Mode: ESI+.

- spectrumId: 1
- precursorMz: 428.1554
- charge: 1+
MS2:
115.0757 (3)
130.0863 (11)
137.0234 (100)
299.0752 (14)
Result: Likely formula C19H25NO10 ([M+H]+, ion C19H26NO10+). Confidence 0.87. Elutes at 2.1 min.
Annotated peaks: 137.0234: C7H5O3+ | 130.0863: C6H12NO2+

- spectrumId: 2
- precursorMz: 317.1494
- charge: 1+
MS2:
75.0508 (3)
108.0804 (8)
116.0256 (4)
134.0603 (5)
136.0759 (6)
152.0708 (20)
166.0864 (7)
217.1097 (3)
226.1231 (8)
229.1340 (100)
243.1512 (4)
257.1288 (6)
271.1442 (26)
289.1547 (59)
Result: Likely formula C17H20N2O4 ([M+H]+, ion C17H21N2O4+). Confidence 0.85. Elutes at 2.4 min.
Annotated peaks: 289.1547: C16H21N2O3+ (loss of CO) | 271.1442: C16H19N2O2+ (loss of CH2O2) | 257.1288: C15H17N2O2+ (loss of C2H4O2) | 229.1340: C14H17N2O+ (loss of C3H4O3) | 226.1231: C15H16NO+ (loss of C2H5NO3) | 166.0864: C9H12NO2+ | 152.0708: C8H10NO2+ | 136.0759: C8H10NO+ | 134.0603: C8H8NO+ | 108.0804: C7H10N+

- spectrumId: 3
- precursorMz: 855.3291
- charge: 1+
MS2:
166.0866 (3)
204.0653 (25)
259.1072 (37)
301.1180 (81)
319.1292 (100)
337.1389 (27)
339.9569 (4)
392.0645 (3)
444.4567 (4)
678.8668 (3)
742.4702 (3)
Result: Likely formula C41H50N4O16 ([M+H]+, ion C41H51N4O16+). Confidence 0.77. Elutes at 2.4 min.
Annotated peaks: 337.1389: C16H21N2O6+ | 319.1292: C16H19N2O5+ | 301.1180: C16H17N2O4+ | 259.1072: C14H15N2O3+ | 204.0653: C11H10NO3+

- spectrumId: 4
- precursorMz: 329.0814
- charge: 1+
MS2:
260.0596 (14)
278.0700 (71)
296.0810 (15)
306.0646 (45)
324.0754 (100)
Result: Reads as metal adduct ion. Confidence 0.52. Elutes at 2.6 min.

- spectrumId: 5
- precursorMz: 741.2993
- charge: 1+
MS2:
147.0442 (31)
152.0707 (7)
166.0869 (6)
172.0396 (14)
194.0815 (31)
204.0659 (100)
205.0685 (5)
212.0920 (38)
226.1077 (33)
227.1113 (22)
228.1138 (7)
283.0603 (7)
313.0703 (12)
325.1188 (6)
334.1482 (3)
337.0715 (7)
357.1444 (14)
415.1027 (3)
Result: Fragments with one fitting formula: 166.0869 C9H12NO2+, 152.0707 C8H10NO2+. Tentative formulas, best first: C36H45N4O13+ (97% of fragment height). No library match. Elutes at 2.7 min.

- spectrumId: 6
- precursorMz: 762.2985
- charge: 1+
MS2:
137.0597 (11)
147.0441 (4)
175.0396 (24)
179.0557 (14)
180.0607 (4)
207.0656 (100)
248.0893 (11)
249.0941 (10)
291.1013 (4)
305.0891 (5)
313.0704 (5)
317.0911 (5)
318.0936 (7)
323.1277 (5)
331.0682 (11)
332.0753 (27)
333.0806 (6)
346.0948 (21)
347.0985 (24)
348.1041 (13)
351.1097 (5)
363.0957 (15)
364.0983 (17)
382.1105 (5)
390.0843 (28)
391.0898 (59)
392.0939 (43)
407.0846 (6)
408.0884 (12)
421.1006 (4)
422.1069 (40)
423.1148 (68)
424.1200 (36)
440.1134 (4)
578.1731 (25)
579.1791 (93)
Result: Ion formula C37H48NO16+; adduct and structure open. This scan alone may not settle the call. Confidence 0.95. Elutes at 2.9 min.
Annotated peaks: 579.1791: C23H33NO16+• | 578.1731: C23H32NO16+ | 423.1148: C16H23O13+ | 422.1069: C16H22O13+• | 408.0884: C25H14NO5+ | 391.0898: C18H17NO9+• | 364.0983: C24H14NO3+ | 363.0957: C17H17NO8+• | 347.0985: C14H19O10+ | 331.0682: C16H13NO7+• | 323.1277: C20H19O4+ | 313.0704: C17H13O6+ | 207.0656: C11H11O4+ | 179.0557: C6H11O6+ | 175.0396: C10H7O3+ | 147.0441: C9H7O2+ | 137.0597: C8H9O2+

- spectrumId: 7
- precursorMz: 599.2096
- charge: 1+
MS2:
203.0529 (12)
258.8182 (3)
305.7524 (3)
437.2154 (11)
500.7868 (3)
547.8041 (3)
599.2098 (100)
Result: Best ion formula, uncertain: C29H36NaO12+. Another ion of the same compound would help confirm this. Elutes at 3.1 min.

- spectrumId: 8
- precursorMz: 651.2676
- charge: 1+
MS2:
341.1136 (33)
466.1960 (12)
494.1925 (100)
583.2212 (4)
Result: Best ion formula, uncertain: C33H39N4O10+. Confidence 0.53. Elutes at 3.2 min.
Annotated peaks: 583.2212: C32H31N4O7+ (loss of CH8O3) | 494.1925: C26H28N3O7+ | 466.1960: C22H30N2O9+• | 341.1136: C18H17N2O5+

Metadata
Species: Cucumis melo (melon)
Acquired on: Q Exactive
Sample: time: 5 days; material: leaves; treatment: Pseudomonas chlororaphis 1606 alone
Data set: bacterized leaves
MassIVE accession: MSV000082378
